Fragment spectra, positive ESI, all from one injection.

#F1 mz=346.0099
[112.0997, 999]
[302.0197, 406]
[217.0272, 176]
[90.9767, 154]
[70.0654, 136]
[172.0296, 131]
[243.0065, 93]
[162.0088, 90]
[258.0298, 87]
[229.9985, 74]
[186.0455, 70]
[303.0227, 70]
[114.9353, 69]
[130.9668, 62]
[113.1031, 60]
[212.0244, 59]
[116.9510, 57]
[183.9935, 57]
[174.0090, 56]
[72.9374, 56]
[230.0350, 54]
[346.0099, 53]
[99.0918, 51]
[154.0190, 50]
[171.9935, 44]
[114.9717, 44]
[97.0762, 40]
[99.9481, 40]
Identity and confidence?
Neutral losses: CO2 to 302.0197. Fragments with one fitting formula: 99.0918 C5H11N2+, 70.0654 C4H8N+. No confident formula. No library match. Eluted at 6.7 min.

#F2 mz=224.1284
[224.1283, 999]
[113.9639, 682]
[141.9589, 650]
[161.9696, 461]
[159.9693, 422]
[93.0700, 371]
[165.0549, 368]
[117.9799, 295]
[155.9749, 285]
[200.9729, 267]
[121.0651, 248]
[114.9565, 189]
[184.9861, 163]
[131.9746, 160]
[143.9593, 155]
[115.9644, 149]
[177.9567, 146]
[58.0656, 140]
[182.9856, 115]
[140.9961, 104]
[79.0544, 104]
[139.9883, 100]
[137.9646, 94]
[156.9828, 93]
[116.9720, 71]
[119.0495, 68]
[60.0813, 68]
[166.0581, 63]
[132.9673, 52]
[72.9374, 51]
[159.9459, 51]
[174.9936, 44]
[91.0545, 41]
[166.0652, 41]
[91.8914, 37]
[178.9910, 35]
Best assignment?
Ion formula probably C12H18NO3+. The call may need more than this one scan. Much of the strong signal is not assigned to this ion. Eluted at 6.8 min.

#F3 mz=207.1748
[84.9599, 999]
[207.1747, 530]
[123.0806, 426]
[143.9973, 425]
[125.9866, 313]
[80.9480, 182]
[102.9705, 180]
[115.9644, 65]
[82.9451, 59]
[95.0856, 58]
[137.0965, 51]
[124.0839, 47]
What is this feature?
Ion formula C14H23O+; adduct and structure open. This scan alone may not settle the call. Much of the strong signal is not assigned to this ion. Eluted at 6.7 min.

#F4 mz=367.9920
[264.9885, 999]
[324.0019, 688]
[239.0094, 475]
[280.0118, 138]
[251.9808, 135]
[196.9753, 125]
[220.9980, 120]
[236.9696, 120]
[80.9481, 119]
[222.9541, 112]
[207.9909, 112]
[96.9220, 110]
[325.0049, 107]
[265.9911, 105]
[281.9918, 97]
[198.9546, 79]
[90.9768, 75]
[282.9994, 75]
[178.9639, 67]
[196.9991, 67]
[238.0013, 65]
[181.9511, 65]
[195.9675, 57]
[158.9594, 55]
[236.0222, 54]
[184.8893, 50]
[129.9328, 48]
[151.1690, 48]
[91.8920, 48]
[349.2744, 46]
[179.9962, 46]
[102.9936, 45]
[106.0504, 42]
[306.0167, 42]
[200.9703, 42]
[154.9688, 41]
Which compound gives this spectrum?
Likely metal adduct ion. Confidence 0.78. Eluted at 6.8 min.

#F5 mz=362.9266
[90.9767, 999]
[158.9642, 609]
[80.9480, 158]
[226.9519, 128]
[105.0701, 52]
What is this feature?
Probably not a sample metabolite as such: salt cluster ion, C5H5O10Na6+. Confidence 0.94. Eluted at 6.7 min.

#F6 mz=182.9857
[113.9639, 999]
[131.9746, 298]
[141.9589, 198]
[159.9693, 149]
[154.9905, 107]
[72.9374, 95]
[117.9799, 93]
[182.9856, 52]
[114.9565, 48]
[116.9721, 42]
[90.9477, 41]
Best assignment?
Likely inorganic or metal-containing ion. Confidence 0.80. Eluted at 6.8 min.

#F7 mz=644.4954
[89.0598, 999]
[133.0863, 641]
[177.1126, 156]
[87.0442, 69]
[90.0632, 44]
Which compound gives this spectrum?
Likely formula C32H66O11 ([M+NH4]+, ion C32H70NO11+). Likely class: Organooxygen compounds. Confidence 0.87. Eluted at 6.8 min.
Ranked candidates for C32H66O11 [M+NH4]+: CCCCCCCCCCCCOCCOCCOCCOCCOCCOCCOCCOCCOCCOCCO 0.37 | CC(C)CC(C)CC(CC(C)C)OCCOCCOCCOCCOCCOCCOCCOCCOCCOCCO 0.06 | CCCCCCCCCCC(C)OCCOCCOCCOCCOCCOCCOCCOCCOCCOCCO (in silico) 0.04 | something else 0.53
Assigned peaks: 87.0442 = C4H7O2+ | 89.0598 = C4H9O2+ | 133.0863 = C6H13O3+ | 177.1126 = C8H17O4+

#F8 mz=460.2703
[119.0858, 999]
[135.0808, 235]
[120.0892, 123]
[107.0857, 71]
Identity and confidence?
Fragments with one fitting formula: 135.0808 C9H11O+, 119.0858 C9H11+, 107.0857 C8H11+. No confident formula. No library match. Eluted at 6.8 min.

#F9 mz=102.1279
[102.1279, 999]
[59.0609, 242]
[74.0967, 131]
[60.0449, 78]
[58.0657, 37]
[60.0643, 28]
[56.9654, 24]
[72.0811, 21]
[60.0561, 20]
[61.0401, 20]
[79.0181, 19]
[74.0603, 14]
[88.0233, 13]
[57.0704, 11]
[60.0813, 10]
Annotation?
Ion formula C6H16N+; adduct and structure open. Eluted at 6.9 min.

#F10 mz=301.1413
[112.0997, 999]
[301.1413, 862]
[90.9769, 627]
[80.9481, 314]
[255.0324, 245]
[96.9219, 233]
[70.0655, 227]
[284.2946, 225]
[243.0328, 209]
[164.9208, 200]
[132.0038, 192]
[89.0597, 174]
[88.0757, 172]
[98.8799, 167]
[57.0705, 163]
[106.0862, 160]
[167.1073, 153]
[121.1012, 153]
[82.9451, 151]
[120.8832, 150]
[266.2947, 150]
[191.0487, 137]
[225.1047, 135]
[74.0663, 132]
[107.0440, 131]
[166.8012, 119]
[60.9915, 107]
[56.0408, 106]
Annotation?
Fragments with one fitting formula: 167.1073 C10H15O2+, 121.1012 C9H13+, 106.0862 C4H12NO2+, 89.0597 C4H9O2+, 88.0757 C4H10NO+, 70.0655 C4H8N+, 57.0705 C4H9+. No confident formula. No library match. Eluted at 6.8 min.

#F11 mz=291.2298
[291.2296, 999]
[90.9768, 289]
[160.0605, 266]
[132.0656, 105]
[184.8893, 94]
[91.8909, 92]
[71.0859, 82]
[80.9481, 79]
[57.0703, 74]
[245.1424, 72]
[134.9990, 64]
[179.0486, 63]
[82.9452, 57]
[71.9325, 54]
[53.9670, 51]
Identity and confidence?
Ion formula C17H32NaO2+; adduct and structure open. Another ion of the same compound would help confirm this. Eluted at 6.8 min.

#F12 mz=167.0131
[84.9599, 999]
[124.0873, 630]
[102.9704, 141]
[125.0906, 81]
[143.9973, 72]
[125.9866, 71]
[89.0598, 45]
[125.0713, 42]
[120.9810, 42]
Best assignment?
Probably not a sample metabolite as such: calcium adduct ion, CaC5H7N2O2+. Confidence 0.89. Eluted at 6.7 min.

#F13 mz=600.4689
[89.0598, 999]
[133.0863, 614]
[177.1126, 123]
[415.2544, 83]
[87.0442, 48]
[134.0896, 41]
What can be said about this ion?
Likely Polidocanol, CCCCCCCCCCCCOCCOCCOCCOCCOCCOCCOCCOCCOCCO or a close isomer (C30H62O10, [M+NH4]+). Confidence 0.86. Eluted at 6.9 min.
Ranked candidates for C30H62O10 [M+NH4]+: Polidocanol, CCCCCCCCCCCCOCCOCCOCCOCCOCCOCCOCCOCCOCCO 0.86 | something else 0.14
Assigned peaks: 87.0442 = C4H7O2+ | 89.0598 = C4H9O2+ | 133.0863 = C6H13O3+ | 177.1126 = C8H17O4+ | 415.2544 = C18H39O10+

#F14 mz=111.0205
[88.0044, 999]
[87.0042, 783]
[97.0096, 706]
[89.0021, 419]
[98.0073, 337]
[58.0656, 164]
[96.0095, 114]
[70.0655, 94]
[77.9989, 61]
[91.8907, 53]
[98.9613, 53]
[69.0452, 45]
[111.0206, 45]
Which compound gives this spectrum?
No confident formula. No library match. Eluted at 6.7 min.

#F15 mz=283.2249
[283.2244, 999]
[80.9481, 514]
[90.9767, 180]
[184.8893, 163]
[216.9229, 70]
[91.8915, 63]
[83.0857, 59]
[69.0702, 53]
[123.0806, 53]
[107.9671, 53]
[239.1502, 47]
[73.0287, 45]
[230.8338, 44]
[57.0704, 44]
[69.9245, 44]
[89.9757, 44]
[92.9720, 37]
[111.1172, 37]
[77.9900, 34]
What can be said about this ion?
Likely inorganic or metal-containing ion. This scan alone may not settle the call. Confidence 0.78. Eluted at 6.8 min.

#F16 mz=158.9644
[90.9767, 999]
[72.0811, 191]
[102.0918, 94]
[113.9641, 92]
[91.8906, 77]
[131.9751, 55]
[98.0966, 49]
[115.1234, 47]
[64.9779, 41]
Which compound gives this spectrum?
Likely inorganic or metal-containing ion. This scan alone may not settle the call. Confidence 0.78. Eluted at 6.8 min.

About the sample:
Sample origin: Rattus norvegicus
Instrument: Q Exactive
Sex: male
Study: Nicotine Feeding Response Metabolomics
